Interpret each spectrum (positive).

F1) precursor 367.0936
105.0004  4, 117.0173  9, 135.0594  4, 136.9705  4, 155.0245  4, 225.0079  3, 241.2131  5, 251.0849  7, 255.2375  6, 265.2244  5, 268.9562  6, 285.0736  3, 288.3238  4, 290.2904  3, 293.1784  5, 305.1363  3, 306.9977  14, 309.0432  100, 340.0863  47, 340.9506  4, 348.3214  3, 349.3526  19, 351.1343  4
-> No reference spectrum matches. Tentative formulas, best first: C16H19N2O6S+ (43% of fragment height). Retention 2.6 min.

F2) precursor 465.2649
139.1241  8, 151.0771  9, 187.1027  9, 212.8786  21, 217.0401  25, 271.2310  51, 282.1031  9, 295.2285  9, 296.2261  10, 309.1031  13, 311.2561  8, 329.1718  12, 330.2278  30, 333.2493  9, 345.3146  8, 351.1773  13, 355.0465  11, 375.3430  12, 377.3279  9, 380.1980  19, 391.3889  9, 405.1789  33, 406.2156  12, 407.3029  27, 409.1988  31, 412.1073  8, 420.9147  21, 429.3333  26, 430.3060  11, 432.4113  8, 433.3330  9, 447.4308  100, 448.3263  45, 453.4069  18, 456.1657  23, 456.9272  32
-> Tentative composition C20H42NaO10+. Another ion of the same compound would help confirm this. Retention 4.0 min.

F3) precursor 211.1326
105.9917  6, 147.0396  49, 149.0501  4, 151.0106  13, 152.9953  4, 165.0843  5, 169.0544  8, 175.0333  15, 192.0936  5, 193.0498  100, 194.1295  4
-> The ion is C12H19O3+. This scan alone may not settle the call. Much of the strong signal is not assigned to this ion. Retention 4.6 min.

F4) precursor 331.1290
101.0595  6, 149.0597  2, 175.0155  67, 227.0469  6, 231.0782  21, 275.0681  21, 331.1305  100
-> Tentative composition C15H24O6P+. Retention 9.3 min.
Peaks: 331.1305: C15H24O6P+ (precursor); 275.0681: C11H16O6P+ (loss of C4H8); 231.0782: C10H16O4P+; 227.0469: C10H12O4P+; 175.0155: C6H8O4P+; 101.0595: C5H9O2+
Chance of each structure for C15H23O6P [M+H]+: CCCCOP(=O)(OCC1(CO)COC1)Oc1ccccc1 (in silico) 15%; other 85%

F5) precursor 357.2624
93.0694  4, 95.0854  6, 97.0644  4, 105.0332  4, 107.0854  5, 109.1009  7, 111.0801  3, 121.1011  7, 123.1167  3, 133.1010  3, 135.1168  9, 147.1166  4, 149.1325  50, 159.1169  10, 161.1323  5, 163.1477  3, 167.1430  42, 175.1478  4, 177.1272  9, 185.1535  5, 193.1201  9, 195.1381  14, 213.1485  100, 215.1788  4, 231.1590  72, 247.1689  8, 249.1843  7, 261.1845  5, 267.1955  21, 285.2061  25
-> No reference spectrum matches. Tentative formulas, best first: C20H37O5+ (89% of fragment height). Top candidate: [M+H]+ of C20H36O5. Assuming C20H37O5+: assigned ions: 285.2061 C16H29O4+, 267.1955 C16H27O3+, 261.1845 C17H25O2+, 231.1590 C12H23O4+, 213.1485 C12H21O3+, 195.1381 C12H19O2+, 185.1535 C11H21O2+, 177.1272 C12H17O+, 167.1430 C11H19O+, 161.1323 C12H17+, 159.1169 C12H15+, 149.1325 C11H17+, 147.1166 C11H15+, 135.1168 C10H15+, 121.1011 C9H13+, 109.1009 C8H13+, 107.0854 C8H11+, 105.0332 C7H5O+, 95.0854 C7H11+, 93.0694 C7H9+. Retention 9.7 min.

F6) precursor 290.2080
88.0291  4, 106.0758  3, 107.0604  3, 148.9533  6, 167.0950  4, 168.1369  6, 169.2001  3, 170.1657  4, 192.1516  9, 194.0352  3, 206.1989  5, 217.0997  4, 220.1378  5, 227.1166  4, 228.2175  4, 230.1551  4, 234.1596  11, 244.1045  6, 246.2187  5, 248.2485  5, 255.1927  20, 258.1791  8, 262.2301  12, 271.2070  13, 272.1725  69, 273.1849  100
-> The ion is C16H29NNaO2+. Another ion of the same compound would help confirm this. Retention 9.9 min.

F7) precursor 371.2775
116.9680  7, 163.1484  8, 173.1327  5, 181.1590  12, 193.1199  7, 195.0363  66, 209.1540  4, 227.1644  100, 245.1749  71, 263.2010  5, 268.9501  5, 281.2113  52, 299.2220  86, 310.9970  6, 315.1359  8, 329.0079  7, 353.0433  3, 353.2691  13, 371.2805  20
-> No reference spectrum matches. Tentative formulas, best first: C21H39O5+ (65% of fragment height). Top candidate: [M+H]+ of C21H38O5. Assuming C21H39O5+: fragments: 353.2691 C21H37O4+, 299.2220 C17H31O4+, 281.2113 C17H29O3+, 245.1749 C13H25O4+, 227.1644 C13H23O3+, 181.1590 C12H21O+, 173.1327 C13H17+, 163.1484 C12H19+. Neutral losses: H2O to 353.2691. Retention 11.2 min.

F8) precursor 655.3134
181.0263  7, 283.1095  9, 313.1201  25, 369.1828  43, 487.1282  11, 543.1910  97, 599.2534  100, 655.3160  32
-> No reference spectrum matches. Tentative formulas, best first: C33H53O9P2+ (100% of fragment height); C40H44N2NaO5+ (100% of fragment height). Neutral losses: C4H8 to 599.2534. Retention 11.6 min.

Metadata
Source: Homo sapiens
Instrument: LTQ Orbitrap Velos
Study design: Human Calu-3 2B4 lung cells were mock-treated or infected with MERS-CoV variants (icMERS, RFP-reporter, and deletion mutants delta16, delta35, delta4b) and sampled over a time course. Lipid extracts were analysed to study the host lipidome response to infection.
Method: lipidomics, positive mode
Material: Calu-3 2B4 cells
Time: 18 hours
Treatment: MERS-CoV expressing RFP infection
Title: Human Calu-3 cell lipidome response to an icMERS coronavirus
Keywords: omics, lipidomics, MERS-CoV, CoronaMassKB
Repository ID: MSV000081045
